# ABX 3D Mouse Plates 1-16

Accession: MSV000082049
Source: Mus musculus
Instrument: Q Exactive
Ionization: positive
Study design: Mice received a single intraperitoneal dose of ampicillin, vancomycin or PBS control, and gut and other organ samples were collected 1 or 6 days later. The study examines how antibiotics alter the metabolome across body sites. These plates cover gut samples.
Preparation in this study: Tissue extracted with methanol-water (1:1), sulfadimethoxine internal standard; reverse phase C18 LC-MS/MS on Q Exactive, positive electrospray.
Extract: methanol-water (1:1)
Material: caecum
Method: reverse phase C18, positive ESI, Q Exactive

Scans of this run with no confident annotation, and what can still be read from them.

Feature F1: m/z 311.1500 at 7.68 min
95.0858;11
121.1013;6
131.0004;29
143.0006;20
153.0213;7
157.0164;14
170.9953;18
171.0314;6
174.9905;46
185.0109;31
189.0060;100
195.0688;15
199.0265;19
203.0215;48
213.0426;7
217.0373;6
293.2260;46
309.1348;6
Small ions: 121.1013 C9H13+, 95.0858 C7H11+.

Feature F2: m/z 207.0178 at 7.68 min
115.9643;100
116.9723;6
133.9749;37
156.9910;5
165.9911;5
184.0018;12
Reads as inorganic or metal-containing ion. This scan alone may not settle the call.

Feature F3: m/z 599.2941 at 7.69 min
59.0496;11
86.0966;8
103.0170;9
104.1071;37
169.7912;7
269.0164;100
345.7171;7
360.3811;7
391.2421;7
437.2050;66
Small ions: 104.1071 C5H14NO+, 86.0966 C5H12N+, 59.0496 C3H7O+. Often a marker: 104.1071 (choline); isomers are possible. Ranked ion formulas (unconfirmed): C30H44N2NaO9+ (score 0.32, explains 75%).

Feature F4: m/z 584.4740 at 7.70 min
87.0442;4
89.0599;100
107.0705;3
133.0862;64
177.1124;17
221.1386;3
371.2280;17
[M+NH4]+ of C30H62O9; a weak lead is CCCCCCCCCCCCCCOCCOCCOCCOCCOCCOCCOCCOCCO or something close to it. Likely class: Organooxygen compounds.
Candidates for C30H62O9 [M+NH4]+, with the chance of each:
0.60 CCCCCCCCCCCCCCOCCOCCOCCOCCOCCOCCOCCOCCO
0.40 something else

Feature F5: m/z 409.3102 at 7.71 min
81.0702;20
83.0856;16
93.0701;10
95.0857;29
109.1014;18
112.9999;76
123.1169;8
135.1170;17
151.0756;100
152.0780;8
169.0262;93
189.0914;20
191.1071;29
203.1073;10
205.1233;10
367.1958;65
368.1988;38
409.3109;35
Fragment formulas: 191.1071 C12H15O2+, 151.0756 C9H11O2+, 95.0857 C7H11+. Best ion formula, uncertain: C28H41O2+.

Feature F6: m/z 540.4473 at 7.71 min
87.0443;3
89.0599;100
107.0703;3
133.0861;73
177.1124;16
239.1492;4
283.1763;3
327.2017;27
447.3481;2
[M+NH4]+ of C28H58O8; a weak lead is CCCCCCCCCCCCCCOCCOCCOCCOCCOCCOCCOCCO or something close to it. Likely class: Organooxygen compounds.
Candidates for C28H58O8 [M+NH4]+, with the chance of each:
0.61 CCCCCCCCCCCCCCOCCOCCOCCOCCOCCOCCOCCO
0.39 something else

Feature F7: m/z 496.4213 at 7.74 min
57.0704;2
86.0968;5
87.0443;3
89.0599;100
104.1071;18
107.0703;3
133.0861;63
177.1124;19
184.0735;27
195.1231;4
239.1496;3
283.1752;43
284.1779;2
Ion C26H58NO7+, likely [M+NH4]+ of C26H54O7; structure open. This scan alone may not settle the call.
Candidates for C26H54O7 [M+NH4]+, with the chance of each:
0.28 3,6,9,12,15,18-Hexaoxadotriacontan-1-ol, CCCCCCCCCCCCCCOCCOCCOCCOCCOCCOCCO
0.05 CCCCCCCCCCCCC(C)OCCOCCOCCOCCOCCOCCO (in silico)
0.67 something else

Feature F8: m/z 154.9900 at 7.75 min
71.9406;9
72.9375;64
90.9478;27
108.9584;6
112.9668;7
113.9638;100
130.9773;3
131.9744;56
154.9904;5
Reads as inorganic or metal-containing ion.

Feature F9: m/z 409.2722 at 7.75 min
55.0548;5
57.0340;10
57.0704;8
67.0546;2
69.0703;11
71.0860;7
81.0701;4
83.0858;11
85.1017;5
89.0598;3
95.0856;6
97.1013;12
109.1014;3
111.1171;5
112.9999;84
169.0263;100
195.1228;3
Ion C20H42O6P+, likely [M+H]+ of C20H41O6P; structure open.
Candidates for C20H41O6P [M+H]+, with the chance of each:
0.19 CCCCCCCCCCCCCCCC1OCC(COP(=O)(O)OC)O1 (in silico)
0.81 something else

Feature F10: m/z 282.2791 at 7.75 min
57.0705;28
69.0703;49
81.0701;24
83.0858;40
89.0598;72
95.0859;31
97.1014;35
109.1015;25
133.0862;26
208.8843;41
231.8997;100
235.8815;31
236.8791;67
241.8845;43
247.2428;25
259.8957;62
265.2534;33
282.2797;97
Losses from the precursor: NH3 to 265.2534, H2O + NH3 to 247.2428. Peaks explained: 265.2534 C18H33O+, 97.1014 C7H13+, 95.0859 C7H11+, 83.0858 C6H11+, 69.0703 C5H9+, 57.0705 C4H9+. Ion formula C18H36NO+; adduct and structure open. Some main peaks are unassigned, so the spectrum may be mixed.

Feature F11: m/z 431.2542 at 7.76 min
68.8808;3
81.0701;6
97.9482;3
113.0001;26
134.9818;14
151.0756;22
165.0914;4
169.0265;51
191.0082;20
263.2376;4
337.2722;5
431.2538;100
Best ion formula, uncertain: C24H35N2O5+. This scan alone may not settle the call.

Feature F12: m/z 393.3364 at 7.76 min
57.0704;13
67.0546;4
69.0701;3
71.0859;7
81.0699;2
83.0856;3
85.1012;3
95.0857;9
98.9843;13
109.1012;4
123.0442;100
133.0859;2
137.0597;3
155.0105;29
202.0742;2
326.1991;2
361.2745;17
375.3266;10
Main product ions: 375.3266 C25H43O2+, 123.0442 C7H7O2+, 57.0704 C4H9+. Ion C25H45O3+, likely [M+H]+ of C25H44O3; structure open.
Candidates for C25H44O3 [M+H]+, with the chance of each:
0.06 Miaolinolide, C=C1OC(=O)C(=CCCCCCCCCCCCCCCCCCCC)C1O
0.04 [3,4-di(nonoxy)phenyl]methanol, CCCCCCCCCOc1ccc(CO)cc1OCCCCCCCCC
0.90 something else

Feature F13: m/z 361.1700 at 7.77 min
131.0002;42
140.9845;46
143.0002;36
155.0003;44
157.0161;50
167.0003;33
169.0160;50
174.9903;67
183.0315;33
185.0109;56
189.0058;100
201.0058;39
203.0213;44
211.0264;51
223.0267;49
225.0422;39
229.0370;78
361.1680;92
Reads as nickel adduct ion (NiC17H35O2S+).

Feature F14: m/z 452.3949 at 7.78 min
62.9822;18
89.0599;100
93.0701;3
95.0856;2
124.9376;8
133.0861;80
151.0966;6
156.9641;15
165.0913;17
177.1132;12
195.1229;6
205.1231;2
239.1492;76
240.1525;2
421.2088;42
Assigned ions: 239.1492 C10H23O6+, 165.0913 C10H13O2+. Ion C24H54NO6+, likely [M+NH4]+ of C24H50O6; structure open.
Candidates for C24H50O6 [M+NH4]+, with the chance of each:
0.47 CCCCCCCCCCCCCCOCCOCCOCCOCCOCCO
0.53 something else

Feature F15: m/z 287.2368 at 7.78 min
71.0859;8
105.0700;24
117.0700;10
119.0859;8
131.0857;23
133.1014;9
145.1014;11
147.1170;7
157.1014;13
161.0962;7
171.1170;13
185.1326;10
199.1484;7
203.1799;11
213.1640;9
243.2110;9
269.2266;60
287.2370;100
Losses from the precursor: H2O to 269.2266. Ion C20H31O+, likely [M+H-H2O]+ of C20H32O2; structure open.

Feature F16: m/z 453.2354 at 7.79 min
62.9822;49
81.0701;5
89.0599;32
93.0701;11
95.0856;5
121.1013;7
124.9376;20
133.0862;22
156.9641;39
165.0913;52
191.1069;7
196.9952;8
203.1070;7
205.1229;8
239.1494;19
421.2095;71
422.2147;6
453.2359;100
Losses from the precursor: CH4O to 421.2095. Small ions: 133.0862 C6H13O3+, 121.1013 C9H13+, 95.0856 C7H11+, 93.0701 C7H9+, 89.0599 C4H9O2+, 81.0701 C6H9+. Often a marker: 133.0862 (polyethylene glycol unit), 89.0599 (polyethylene glycol unit); isomers are possible.

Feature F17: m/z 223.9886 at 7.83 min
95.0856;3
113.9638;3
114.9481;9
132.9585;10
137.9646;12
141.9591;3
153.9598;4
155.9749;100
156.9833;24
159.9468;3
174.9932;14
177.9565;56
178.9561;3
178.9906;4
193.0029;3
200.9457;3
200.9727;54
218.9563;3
Reads as inorganic or metal-containing ion.

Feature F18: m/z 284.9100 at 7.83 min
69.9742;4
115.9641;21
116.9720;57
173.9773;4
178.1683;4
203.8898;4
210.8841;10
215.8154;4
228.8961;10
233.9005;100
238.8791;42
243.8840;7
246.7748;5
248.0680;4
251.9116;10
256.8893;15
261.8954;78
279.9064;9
Reads as inorganic or metal-containing ion.

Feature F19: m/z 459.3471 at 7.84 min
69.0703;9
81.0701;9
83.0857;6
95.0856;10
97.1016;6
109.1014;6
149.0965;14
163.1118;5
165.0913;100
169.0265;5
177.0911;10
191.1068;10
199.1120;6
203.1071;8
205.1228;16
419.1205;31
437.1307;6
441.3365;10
Ion C29H47O4+, likely [M+H]+ of C29H46O4; structure open.
Candidates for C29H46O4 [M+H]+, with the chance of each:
0.14 CC(=CCCC(C)CCCC(C)CCCC1(C)CCc2c(C)c(O)c(C)c(C)c2O1)C(=O)O (in silico)
0.10 Cc1c(C)c2c(c(C=O)c1O)CCC(C)(C(=O)CCC(C)CCCC(C)CCCC(C)C)O2
0.76 something else

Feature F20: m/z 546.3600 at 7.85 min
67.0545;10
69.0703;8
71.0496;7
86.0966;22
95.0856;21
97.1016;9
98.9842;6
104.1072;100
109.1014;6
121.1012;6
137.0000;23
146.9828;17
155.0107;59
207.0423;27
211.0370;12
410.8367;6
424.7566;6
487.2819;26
Small ions: 121.1012 C9H13+, 104.1072 C5H14NO+, 97.1016 C7H13+, 95.0856 C7H11+, 86.0966 C5H12N+, 71.0496 C4H7O+, 69.0703 C5H9+, 67.0545 C5H7+. Often a marker: 104.1072 (choline), 86.0966 (leucine or isoleucine immonium); isomers are possible.

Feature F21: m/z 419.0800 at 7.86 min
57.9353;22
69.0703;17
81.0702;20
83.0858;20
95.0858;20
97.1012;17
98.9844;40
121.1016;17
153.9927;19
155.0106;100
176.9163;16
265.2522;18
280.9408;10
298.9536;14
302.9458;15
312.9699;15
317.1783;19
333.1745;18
Reads as inorganic or metal-containing ion. This scan alone may not settle the call.

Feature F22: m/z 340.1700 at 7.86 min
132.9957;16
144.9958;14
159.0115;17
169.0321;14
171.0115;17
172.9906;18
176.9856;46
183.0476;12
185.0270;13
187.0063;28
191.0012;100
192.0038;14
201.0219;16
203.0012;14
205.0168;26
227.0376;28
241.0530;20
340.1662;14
No confident match or formula.

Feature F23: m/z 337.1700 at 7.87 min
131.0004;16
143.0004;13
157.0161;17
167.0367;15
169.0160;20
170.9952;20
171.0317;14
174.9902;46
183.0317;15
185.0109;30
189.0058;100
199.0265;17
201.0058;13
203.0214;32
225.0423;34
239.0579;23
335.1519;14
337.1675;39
Reads as nickel adduct ion (NiC15H35O2S+).

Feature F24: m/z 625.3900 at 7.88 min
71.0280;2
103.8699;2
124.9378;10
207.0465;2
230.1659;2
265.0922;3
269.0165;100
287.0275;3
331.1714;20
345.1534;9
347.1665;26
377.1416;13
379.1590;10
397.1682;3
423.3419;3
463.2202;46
Not annotated.

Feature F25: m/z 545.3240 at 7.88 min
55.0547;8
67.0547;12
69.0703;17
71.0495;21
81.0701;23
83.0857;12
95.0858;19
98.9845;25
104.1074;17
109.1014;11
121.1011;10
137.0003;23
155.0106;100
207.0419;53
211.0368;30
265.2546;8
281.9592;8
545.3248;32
Small ions: 109.1014 C8H13+, 104.1074 C5H14NO+, 95.0858 C7H11+, 83.0857 C6H11+, 81.0701 C6H9+, 71.0495 C4H7O+, 69.0703 C5H9+, 67.0547 C5H7+. Often a marker: 104.1074 (choline); isomers are possible.
